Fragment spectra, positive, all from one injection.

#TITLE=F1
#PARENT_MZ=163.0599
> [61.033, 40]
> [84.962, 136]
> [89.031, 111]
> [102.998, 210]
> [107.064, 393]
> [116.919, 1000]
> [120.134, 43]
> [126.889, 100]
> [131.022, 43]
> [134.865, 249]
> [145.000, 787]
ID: Ion formula probably C6H11O5+. Much of the strong signal is not assigned to this ion. Retention time: 17.8 min. Energy setting: 35.

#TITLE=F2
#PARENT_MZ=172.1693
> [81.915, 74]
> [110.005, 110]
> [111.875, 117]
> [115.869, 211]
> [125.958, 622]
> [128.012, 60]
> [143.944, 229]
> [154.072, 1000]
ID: Ion formula probably C10H22NO+. Much of the strong signal is not assigned to this ion. Retention time: 17.7 min. Energy setting: 35.

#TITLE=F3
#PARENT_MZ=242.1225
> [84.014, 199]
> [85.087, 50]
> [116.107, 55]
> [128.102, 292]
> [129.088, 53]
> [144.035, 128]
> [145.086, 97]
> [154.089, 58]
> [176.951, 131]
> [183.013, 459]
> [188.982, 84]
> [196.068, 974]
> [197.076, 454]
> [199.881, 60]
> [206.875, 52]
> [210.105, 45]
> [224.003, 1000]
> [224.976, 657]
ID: Unassigned. Retention time: 17.7 min. Energy setting: 35.

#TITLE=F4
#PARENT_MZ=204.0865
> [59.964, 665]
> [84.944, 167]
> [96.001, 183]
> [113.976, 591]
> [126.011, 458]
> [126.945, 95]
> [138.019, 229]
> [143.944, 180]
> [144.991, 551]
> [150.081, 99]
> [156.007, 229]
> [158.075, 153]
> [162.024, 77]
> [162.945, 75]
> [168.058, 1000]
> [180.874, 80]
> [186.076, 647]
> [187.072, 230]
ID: Ion formula probably C8H14NO5+. Much of the strong signal is not assigned to this ion. Retention time: 17.5 min. Energy setting: 35.

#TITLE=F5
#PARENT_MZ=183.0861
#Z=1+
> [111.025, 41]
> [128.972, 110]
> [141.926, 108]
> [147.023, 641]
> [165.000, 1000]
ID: Ion formula probably C6H15O6+. Much of the strong signal is not assigned to this ion. Retention time: 17.5 min. Energy setting: 35.

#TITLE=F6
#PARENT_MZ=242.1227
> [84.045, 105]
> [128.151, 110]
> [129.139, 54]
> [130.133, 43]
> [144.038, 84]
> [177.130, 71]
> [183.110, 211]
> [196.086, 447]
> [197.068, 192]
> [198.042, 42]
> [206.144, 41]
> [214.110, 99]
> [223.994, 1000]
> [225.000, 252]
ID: Unknown. Retention time: 19.4 min. Energy setting: 35.

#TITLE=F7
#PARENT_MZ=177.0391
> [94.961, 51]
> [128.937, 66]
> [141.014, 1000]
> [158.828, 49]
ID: Ion formula probably C6H9O6+. Retention time: 19.1 min. Energy setting: 35.

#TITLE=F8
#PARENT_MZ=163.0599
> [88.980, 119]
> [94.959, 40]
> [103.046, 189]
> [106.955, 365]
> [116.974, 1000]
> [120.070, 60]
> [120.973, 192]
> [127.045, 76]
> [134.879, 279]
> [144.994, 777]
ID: Ion formula probably C6H11O5+. This scan alone may not settle the call. Much of the strong signal is not assigned to this ion. Retention time: 18.9 min. Energy setting: 35.

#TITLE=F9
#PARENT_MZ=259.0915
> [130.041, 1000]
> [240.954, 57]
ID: Tentative formulas, best first: C10H15N2O6+ 0.12. Retention time: 18.4 min. Energy setting: 35.

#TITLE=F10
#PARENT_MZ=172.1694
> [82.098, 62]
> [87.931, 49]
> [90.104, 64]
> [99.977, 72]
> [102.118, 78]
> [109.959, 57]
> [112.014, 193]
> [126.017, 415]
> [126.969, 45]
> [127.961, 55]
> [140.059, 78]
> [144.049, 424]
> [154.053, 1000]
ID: Ion formula probably C10H22NO+. Much of the strong signal is not assigned to this ion. Retention time: 19.7 min. Energy setting: 35.

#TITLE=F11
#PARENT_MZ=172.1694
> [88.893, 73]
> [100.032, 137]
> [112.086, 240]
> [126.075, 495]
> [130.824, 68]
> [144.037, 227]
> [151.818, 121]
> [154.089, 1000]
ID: Ion formula probably C10H22NO+. This scan alone may not settle the call. Much of the strong signal is not assigned to this ion. Retention time: 18.7 min. Energy setting: 35.

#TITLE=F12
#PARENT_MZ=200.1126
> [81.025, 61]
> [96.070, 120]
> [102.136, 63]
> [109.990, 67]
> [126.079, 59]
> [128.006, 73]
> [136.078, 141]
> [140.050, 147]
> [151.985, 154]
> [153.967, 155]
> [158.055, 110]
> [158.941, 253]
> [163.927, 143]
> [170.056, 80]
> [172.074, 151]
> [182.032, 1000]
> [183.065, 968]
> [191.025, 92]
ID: Unknown. Retention time: 19.7 min. Energy setting: 35.

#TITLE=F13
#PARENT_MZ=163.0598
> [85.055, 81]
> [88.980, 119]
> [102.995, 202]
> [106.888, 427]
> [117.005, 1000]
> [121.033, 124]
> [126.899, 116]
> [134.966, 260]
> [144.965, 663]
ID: Ion formula probably C6H11O5+. This scan alone may not settle the call. Much of the strong signal is not assigned to this ion. Retention time: 19.4 min. Energy setting: 35.

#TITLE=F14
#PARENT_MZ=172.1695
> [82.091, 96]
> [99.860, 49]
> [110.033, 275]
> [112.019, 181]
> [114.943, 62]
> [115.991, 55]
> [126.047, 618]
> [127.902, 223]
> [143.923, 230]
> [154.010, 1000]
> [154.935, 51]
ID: Ion formula probably C10H22NO+. Much of the strong signal is not assigned to this ion. Retention time: 18.3 min. Energy setting: 35.

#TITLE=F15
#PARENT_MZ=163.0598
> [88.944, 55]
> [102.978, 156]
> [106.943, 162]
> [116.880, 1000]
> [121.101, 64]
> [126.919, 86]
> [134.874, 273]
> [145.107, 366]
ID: Ion formula probably C6H11O5+. This scan alone may not settle the call. Much of the strong signal is not assigned to this ion. Retention time: 19.9 min. Energy setting: 35.

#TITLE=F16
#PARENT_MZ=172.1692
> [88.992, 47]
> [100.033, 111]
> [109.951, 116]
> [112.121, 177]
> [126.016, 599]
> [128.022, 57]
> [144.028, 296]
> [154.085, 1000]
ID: Ion formula probably C10H22NO+. Much of the strong signal is not assigned to this ion. Retention time: 19.6 min. Energy setting: 35.

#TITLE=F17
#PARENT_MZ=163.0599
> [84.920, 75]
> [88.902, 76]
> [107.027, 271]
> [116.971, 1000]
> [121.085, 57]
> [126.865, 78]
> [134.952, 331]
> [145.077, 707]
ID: Ion formula probably C6H11O5+. Much of the strong signal is not assigned to this ion. Retention time: 19.8 min. Energy setting: 35.

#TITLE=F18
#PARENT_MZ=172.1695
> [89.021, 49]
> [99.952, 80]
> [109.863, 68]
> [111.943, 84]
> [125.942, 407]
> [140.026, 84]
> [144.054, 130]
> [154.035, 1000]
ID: Ion formula probably C10H22NO+. Much of the strong signal is not assigned to this ion. Retention time: 18.8 min. Energy setting: 35.

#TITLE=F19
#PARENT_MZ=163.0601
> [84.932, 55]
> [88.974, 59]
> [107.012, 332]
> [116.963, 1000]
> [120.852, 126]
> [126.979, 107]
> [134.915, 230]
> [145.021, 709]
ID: Ion formula probably C6H11O5+. Much of the strong signal is not assigned to this ion. Retention time: 19.4 min. Energy setting: 35.

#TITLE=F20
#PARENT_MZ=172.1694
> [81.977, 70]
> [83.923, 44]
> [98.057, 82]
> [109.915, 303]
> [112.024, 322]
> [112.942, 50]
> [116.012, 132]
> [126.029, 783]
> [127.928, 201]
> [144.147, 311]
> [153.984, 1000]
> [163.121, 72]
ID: Ion formula probably C10H22NO+. Much of the strong signal is not assigned to this ion. Retention time: 18.2 min. Energy setting: 35.

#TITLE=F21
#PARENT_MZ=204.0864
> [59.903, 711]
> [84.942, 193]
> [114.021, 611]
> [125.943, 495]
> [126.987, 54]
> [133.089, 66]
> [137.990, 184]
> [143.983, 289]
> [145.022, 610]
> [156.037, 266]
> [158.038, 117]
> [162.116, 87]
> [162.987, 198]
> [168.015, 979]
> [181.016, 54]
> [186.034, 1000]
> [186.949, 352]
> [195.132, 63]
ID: Ion formula probably C8H14NO5+. Another ion of the same compound would help confirm this. Much of the strong signal is not assigned to this ion. Retention time: 18.7 min. Energy setting: 35.

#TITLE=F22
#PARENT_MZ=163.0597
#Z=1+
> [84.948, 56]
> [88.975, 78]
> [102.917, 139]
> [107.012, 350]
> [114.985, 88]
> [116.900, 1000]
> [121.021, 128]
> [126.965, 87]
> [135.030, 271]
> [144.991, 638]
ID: Ion formula probably C6H11O5+. Much of the strong signal is not assigned to this ion. Retention time: 19.0 min. Energy setting: 35.

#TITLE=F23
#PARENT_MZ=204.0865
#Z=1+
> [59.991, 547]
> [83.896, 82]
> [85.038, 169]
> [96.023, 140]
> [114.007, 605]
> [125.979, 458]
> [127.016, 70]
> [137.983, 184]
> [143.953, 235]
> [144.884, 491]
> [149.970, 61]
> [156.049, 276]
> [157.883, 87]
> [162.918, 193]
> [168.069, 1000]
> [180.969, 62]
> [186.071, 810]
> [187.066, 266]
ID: Composition C8H14NO5+; not identified further. Another ion of the same compound would help confirm this. Much of the strong signal is not assigned to this ion. Retention time: 18.7 min. Energy setting: 35.

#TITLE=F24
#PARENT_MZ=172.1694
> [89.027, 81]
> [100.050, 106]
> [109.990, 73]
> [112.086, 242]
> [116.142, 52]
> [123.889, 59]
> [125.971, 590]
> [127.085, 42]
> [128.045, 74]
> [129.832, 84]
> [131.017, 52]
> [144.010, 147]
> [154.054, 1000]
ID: Ion formula probably C10H22NO+. Much of the strong signal is not assigned to this ion. Retention time: 19.2 min. Energy setting: 35.

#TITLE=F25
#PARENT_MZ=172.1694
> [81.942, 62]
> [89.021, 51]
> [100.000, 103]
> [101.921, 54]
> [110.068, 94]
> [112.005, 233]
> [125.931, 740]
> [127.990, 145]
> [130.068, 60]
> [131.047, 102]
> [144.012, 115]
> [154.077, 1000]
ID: Ion formula probably C10H22NO+. Much of the strong signal is not assigned to this ion. Retention time: 19.3 min. Energy setting: 35.

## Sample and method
Listed for the study as a whole: Petroselinum crispum, blank sample
MS platform: LTQ-FT (Thermo Fisher Scientific)
Sample: tissue: shoot; organism: Petroselinum crispum; treatment: greenhouse grown, 34S labeled; cultivar: Paramount
Dataset: LC-MS analysis of parsley
Accession: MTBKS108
